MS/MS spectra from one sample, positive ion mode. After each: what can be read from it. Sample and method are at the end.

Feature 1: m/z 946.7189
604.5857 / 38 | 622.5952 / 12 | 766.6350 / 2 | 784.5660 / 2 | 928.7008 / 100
The ion is C52H100NO13+. A better scan would help confirm this. Retention 1389 s.

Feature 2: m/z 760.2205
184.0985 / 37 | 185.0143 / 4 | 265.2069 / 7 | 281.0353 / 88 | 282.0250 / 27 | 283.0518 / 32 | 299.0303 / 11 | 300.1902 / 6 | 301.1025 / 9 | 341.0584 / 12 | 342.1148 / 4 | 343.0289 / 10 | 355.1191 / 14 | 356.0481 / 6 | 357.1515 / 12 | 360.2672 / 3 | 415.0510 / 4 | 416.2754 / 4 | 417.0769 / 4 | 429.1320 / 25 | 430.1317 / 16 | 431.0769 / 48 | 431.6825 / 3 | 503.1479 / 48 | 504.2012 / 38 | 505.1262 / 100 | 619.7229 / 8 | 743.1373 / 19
Likely siloxane background ion. A better scan would help confirm this. Retention 1376 s.

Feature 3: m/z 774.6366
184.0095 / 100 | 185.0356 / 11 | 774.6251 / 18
Tentative composition C44H89NO7P+. A better scan would help confirm this. Some main peaks are unassigned, so the spectrum may be mixed. Retention 1381 s.

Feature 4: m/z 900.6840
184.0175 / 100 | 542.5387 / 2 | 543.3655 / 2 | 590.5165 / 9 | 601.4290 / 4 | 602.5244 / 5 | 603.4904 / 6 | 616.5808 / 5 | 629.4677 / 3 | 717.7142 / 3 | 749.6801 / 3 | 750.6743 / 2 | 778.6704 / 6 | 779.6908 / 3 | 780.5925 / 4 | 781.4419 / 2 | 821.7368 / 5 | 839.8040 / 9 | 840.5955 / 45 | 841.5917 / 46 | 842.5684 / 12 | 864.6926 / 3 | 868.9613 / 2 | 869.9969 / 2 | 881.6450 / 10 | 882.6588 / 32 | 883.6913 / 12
Tentative composition C54H95NO7P+. A better scan would help confirm this. Retention 1374 s.

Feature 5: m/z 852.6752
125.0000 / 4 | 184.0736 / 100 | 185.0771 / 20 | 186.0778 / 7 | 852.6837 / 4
Likely the lipid PC O-42:5 (C50H92NO7P, [M+H]+). The selected precursor is its M+2 isotope peak. Retention 1378 s.

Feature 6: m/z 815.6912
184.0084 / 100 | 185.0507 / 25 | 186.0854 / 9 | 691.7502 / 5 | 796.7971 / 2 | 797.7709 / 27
Tentative composition C47H94N2O6P+. The selected precursor is its M+2 isotope peak. Retention 1383 s.

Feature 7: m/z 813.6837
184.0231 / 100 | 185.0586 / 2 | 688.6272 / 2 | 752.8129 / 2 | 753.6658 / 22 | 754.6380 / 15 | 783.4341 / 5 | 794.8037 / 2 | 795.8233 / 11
The ion is C47H94N2O6P+. A better scan would help confirm this. Retention 1372 s.

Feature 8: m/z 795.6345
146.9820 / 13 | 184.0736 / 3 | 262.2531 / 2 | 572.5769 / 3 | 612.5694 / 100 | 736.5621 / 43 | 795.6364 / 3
C44H89N2NaO6P+; most likely C44H89N2O6P as [M+Na]+. No structure assigned. Likely class: Sphingolipids. Retention 1373 s.
Assigned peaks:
795.6364 precursor
736.5621 C41H80NNaO6P+ (loss of C3H9N)
146.9820 C2H5NaO4P+

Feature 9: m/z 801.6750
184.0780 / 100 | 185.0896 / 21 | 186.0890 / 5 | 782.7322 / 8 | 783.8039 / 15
Tentative composition C46H92N2O6P+. The selected precursor is its M+2 isotope peak. Retention 1378 s.

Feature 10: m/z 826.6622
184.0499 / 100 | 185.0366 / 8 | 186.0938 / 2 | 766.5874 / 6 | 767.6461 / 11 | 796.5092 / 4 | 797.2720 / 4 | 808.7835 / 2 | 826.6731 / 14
Tentative composition C48H91NO7P+. The selected precursor is its M+2 isotope peak. Retention 1386 s.

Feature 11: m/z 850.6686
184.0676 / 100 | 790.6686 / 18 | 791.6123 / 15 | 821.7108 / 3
Tentative composition C50H93NO7P+. Some main peaks are unassigned, so the spectrum may be mixed. Retention 1388 s.

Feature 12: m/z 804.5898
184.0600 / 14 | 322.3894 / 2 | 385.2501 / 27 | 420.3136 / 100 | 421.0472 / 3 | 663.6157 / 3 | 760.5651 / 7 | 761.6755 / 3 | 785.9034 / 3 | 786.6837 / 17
The ion is C47H83NO7P+. A better scan would help confirm this. Retention 1374 s.
Assigned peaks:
760.5651 C45H79NO6P+ (loss of C2H4O)
385.2501 C21H38O4P+
184.0600 C8H10NO4+

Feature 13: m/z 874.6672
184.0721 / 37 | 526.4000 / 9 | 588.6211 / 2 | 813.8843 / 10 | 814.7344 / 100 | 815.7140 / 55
Tentative composition C52H93NO7P+. Some main peaks are unassigned, so the spectrum may be mixed. Retention 1378 s.

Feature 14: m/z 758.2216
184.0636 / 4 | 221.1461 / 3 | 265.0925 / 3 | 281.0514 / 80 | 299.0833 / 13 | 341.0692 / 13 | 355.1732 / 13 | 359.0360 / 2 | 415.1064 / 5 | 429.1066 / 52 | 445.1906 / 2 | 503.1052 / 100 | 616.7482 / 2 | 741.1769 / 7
Likely siloxane background ion. A better scan would help confirm this. Retention 1376 s.

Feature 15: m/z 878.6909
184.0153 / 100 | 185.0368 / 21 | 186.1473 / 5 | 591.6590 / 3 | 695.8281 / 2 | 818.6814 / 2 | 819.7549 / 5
Tentative composition C52H95NO7P+. The selected precursor is its M+2 isotope peak. Retention 1388 s.

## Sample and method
MS platform: LTQ Velos ETD
Run type: pooled QC
Method: LC-MS/MS lipidomics positive mode
Data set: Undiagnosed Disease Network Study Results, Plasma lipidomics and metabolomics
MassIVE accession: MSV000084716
